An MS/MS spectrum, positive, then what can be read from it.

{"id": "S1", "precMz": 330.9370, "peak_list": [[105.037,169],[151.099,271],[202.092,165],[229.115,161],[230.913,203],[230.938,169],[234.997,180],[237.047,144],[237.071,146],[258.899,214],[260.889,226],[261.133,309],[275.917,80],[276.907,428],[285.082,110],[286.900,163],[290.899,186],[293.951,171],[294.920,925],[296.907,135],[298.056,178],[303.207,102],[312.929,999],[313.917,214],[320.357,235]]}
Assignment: Mass differences fit H2O to 312.929, 3 H2O to 276.907. Formula: undetermined. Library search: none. It comes off at 102 s.

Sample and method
Source: Homo sapiens
Mass spectrometer: maXis
Preparation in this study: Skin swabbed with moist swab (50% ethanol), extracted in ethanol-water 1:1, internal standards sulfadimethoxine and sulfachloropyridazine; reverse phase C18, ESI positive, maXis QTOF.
Method: C18 reverse phase, ESI positive, maXis
Clinical group: healthy
Material: facial skin swab
Extract: ethanol-water 1:1
Project: Shiseido skin samples
Repository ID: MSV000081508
